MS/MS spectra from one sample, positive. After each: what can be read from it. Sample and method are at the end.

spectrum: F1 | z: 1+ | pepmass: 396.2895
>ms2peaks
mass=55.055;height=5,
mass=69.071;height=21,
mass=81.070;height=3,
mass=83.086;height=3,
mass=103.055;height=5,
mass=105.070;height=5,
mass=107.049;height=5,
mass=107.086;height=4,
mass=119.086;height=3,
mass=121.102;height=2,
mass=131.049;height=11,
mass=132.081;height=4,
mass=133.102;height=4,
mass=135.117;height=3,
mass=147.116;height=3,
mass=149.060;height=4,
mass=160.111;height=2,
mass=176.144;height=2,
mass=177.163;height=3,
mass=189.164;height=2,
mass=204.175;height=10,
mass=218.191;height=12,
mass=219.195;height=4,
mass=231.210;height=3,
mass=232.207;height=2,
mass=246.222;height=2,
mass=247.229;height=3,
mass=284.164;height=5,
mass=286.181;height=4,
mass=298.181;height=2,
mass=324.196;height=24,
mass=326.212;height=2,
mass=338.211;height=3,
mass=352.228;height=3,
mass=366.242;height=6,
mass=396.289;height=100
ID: Main product ions: 324.196 C21H26NO2+, 218.191 C15H24N+, 131.049 C9H7O+, 69.071 C5H9+. Best ion formula, uncertain: C26H38NO2+. Retention time: 5.6 min.

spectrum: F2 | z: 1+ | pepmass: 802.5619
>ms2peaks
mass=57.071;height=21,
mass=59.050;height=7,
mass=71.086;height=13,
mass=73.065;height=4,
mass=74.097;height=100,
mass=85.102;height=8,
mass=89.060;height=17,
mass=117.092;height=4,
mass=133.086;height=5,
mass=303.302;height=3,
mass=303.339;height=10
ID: By mass alone: 133.086 C6H13O3+, 89.060 C4H9O2+, 85.102 C6H13+, 74.097 C4H12N+, 71.086 C5H11+. Commonly read as 89.060 (polyethylene glycol unit), though other structures fit. Retention time: 5.6 min.

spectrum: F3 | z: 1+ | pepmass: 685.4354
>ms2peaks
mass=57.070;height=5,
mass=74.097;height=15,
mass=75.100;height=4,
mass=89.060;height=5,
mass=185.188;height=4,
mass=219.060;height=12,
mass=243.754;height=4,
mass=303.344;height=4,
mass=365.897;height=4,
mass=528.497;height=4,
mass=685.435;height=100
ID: The ion is C42H63NaO4P+. This ion alone may not settle the call. Retention time: 5.7 min.

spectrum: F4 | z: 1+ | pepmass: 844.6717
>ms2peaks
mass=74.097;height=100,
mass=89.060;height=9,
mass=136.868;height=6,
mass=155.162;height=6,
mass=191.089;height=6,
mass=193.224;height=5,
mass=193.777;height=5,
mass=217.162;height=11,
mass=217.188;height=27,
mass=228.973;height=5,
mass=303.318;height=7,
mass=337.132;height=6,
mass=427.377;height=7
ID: By mass alone: 89.060 C4H9O2+, 74.097 C4H12N+. Retention time: 5.8 min.

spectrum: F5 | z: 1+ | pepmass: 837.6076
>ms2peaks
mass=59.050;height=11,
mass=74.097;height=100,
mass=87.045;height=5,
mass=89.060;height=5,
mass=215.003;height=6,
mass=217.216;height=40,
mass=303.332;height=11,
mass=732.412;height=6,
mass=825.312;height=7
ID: By mass alone: 89.060 C4H9O2+, 87.045 C4H7O2+, 74.097 C4H12N+. Retention time: 5.9 min.

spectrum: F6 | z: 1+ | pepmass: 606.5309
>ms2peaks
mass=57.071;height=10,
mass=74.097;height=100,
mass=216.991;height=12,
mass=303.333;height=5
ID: By mass alone: 74.097 C4H12N+. Candidate ion formulas, none certain: C34H72NO7+, score 0.44. Retention time: 5.9 min.

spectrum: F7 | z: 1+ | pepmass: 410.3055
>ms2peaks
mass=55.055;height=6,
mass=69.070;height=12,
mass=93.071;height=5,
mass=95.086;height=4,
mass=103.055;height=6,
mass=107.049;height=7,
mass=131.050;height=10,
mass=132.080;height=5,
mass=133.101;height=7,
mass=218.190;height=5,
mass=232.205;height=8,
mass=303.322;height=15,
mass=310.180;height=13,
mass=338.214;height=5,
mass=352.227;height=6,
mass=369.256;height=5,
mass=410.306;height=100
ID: The ion is C27H40NO2+. A better scan would help confirm this. Retention time: 5.9 min.

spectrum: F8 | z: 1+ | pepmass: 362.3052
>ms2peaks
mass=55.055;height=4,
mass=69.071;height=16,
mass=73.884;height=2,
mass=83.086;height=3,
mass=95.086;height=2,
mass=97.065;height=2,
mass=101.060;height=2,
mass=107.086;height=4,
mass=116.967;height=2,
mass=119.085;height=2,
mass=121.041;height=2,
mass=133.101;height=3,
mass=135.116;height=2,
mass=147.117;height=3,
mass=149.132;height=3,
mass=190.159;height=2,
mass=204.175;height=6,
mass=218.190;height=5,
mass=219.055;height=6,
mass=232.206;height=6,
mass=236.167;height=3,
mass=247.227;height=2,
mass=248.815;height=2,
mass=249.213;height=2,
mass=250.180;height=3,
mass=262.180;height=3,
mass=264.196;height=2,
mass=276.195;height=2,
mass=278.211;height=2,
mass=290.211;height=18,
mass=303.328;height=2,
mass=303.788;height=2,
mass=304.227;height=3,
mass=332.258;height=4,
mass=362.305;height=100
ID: Fragments: 204.175 C14H22N+, 69.071 C5H9+. The ion is C23H40NO2+. Retention time: 5.9 min.

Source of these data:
Source: Staphylococcus
Mass spectrometer: Q Exactive HF
Preparation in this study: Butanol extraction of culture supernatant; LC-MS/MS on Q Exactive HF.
Sample: medium: BHI
Project: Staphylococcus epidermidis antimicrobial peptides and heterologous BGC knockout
